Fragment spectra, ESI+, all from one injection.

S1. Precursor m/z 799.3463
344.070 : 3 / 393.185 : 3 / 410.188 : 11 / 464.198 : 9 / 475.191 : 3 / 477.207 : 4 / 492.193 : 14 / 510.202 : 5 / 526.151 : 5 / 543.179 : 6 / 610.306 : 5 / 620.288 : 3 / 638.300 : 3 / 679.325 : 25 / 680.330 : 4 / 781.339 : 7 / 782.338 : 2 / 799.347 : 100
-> Precursor loses H2O to 781.339. No formula scored well. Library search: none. tR 6.5 min.

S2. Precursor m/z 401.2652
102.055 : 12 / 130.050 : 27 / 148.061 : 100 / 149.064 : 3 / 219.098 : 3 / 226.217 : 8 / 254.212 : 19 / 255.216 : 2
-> C20H37N2O6+; most likely C20H36N2O6 as [M+H]+. No structure assigned. Class: Carboxylic acids and derivatives. tR 6.5 min.
Structure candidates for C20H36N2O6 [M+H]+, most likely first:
- CCCCCCCCCCCC(=O)NC(C)C(=O)NC(CCC(=O)O)C(=O)O 0.46
- CCCCCCCCCC(=O)NC(C(=O)NC(CCC(=O)O)C(=O)O)C(C)C (in silico) 0.03
- not listed 0.51

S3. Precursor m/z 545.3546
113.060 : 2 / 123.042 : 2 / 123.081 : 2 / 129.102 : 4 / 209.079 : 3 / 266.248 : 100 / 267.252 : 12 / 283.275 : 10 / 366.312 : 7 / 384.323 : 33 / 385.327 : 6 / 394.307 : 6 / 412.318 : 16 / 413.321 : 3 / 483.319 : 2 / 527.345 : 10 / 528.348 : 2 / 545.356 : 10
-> Precursor loses H2O to 527.345. Tentative composition C26H49N4O8+. This scan alone may not settle the call. tR 5.3 min.

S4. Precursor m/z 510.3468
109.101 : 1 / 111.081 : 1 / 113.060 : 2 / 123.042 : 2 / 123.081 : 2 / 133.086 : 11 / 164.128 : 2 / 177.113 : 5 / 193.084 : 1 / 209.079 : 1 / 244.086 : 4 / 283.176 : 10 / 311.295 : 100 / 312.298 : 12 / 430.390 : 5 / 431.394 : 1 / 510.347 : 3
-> Fragments with one fitting formula: 133.086 C6H13O3+. Ranked ion formulas (unconfirmed): C25H52NO7S+ (score 0.10, explains 78%). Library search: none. tR 8.0 min.

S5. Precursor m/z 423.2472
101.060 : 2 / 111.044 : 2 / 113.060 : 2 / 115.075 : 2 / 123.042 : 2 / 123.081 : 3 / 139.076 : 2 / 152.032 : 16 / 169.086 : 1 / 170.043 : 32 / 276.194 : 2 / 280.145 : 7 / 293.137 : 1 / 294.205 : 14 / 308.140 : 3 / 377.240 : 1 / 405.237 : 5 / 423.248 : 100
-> Precursor loses H2O to 405.237, C5H7NO3 to 294.205. Tentative composition C20H36N2NaO6+. Class: Carboxylic acids and derivatives. tR 6.5 min.

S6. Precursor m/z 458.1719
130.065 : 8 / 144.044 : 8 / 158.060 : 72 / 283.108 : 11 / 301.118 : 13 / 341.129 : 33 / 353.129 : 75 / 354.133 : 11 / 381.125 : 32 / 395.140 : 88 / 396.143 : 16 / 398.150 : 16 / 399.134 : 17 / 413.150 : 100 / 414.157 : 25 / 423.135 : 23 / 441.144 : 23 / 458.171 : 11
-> Precursor loses NH3 to 441.144, H2O + NH3 to 423.135, CH3NO to 413.150, C2H4O2 to 398.150. Tentative composition C26H24N3O5+. tR 4.6 min.

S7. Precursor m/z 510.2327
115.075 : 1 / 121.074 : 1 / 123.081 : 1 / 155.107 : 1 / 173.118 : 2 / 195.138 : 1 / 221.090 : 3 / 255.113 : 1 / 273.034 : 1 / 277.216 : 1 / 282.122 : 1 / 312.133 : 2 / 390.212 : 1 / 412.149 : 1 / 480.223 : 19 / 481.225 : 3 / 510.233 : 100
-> Precursor loses CH2O to 480.223. Fragments with one fitting formula: 173.118 C9H17O3+. No formula scored well. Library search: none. tR 4.6 min.

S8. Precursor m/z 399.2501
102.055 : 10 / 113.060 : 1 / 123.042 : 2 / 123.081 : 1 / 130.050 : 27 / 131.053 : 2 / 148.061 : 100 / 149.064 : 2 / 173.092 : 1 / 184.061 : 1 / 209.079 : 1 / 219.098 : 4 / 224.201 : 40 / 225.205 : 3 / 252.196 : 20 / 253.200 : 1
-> C20H35N2O6+; most likely C20H34N2O6 as [M+H]+. No structure assigned. Class: Carboxylic acids and derivatives. tR 6.0 min.
Structure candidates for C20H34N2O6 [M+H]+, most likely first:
- C=C(C)C(=O)NCCCCCCCCCCC(=O)NC(CCC(=O)O)C(=O)O 0.12
- not listed 0.88

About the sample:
Organism or sample type: Streptomyces sp.
MS platform: Q Exactive
Preparation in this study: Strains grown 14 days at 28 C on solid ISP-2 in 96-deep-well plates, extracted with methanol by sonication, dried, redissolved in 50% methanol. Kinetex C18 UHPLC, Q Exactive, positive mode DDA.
Sample metadata: time: 14 days; method: C18 reversed phase, positive mode DDA, Q Exactive; extract: methanol; material: culture extract; medium: ISP-2 agar
Data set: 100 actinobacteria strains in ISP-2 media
